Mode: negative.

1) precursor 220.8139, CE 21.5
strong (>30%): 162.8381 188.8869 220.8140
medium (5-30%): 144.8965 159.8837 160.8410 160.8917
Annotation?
Likely inorganic or metal-containing ion. Eluted at 31.5 min.

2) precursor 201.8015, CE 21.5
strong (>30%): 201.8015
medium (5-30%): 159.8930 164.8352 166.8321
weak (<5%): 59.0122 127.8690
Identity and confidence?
Likely inorganic or metal-containing ion. Eluted at 31.5 min.

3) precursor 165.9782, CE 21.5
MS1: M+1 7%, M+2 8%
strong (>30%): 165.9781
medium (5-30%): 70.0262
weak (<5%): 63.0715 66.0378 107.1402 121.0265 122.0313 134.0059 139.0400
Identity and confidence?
Likely inorganic or metal-containing ion. This scan alone may not settle the call. Eluted at 31.5 min.

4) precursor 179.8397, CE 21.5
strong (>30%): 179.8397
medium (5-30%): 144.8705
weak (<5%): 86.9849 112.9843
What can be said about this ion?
Likely inorganic or metal-containing ion. Eluted at 31.5 min.

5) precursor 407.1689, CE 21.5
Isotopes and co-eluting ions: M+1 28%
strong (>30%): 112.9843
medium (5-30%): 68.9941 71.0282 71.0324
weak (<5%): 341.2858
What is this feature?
Composition C19H26F3O6-; not identified further. Another ion of the same compound would help confirm this. Eluted at 31.5 min.

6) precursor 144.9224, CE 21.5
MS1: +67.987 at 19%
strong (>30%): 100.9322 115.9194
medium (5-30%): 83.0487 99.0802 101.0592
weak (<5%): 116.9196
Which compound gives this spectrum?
Likely inorganic or metal-containing ion. Eluted at 31.5 min.

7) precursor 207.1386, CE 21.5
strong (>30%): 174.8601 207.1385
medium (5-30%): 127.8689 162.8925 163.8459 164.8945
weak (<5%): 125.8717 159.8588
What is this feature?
Likely inorganic or metal-containing ion. The spectrum may be mixed. Eluted at 31.5 min.

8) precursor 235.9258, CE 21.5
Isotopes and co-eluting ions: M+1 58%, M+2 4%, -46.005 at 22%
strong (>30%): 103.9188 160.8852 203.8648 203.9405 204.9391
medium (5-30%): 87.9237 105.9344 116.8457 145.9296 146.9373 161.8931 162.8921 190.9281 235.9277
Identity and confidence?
Likely inorganic or metal-containing ion. Eluted at 31.5 min.

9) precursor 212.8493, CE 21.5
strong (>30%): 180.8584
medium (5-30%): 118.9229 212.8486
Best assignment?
Likely inorganic or metal-containing ion. Eluted at 31.5 min.

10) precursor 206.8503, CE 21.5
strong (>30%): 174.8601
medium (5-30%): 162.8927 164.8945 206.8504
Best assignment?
Likely inorganic or metal-containing ion. The spectrum may be mixed. Eluted at 31.5 min.

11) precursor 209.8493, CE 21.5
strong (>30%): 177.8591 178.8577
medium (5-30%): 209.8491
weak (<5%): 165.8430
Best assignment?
Likely inorganic or metal-containing ion. Eluted at 31.5 min.

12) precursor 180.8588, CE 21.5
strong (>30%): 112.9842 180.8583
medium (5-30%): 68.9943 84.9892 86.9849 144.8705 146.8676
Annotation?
Likely inorganic or metal-containing ion. The spectrum may be mixed. Eluted at 31.5 min.

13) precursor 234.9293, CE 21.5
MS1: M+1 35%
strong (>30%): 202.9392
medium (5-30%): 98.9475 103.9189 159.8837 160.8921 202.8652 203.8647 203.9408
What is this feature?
Likely inorganic or metal-containing ion. Eluted at 31.5 min.

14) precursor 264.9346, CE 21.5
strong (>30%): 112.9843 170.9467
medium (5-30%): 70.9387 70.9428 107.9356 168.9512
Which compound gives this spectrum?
Likely inorganic or metal-containing ion. Eluted at 31.5 min.

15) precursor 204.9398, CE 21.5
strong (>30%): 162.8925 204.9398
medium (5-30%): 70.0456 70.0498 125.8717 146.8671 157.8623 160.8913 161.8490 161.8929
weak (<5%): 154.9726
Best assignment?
Likely inorganic or metal-containing ion. Eluted at 31.5 min.

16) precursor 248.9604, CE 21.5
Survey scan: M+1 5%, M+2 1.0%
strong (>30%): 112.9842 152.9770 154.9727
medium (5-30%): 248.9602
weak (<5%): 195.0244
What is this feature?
Likely inorganic or metal-containing ion. Eluted at 31.5 min.

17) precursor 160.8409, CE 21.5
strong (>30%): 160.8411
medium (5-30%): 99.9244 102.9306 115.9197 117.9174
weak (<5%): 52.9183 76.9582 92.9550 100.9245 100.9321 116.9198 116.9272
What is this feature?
Likely inorganic or metal-containing ion. The spectrum may be mixed. Eluted at 31.5 min.

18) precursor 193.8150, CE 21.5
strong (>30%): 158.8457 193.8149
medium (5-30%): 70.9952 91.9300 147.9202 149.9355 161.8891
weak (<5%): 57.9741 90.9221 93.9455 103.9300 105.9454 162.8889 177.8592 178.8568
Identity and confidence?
Likely inorganic or metal-containing ion. The spectrum may be mixed. Eluted at 31.5 min.

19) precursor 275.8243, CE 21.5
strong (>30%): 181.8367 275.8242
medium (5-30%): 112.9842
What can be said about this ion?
Likely inorganic or metal-containing ion. This scan alone may not settle the call. Eluted at 31.5 min.

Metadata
Source: Solanum lycopersicum
Mass spectrometer: Thermo Q Exactive Plus Orbitrap
Study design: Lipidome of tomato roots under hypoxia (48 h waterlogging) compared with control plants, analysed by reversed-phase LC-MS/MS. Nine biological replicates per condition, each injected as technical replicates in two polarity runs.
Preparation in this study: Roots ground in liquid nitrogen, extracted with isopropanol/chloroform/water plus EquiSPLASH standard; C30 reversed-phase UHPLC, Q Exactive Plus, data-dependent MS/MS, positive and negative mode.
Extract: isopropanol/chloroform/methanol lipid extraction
Treatment: control (no waterlogging)
Method: C30 reversed phase, negative mode
Strain: Moneymaker
Material: roots
Project: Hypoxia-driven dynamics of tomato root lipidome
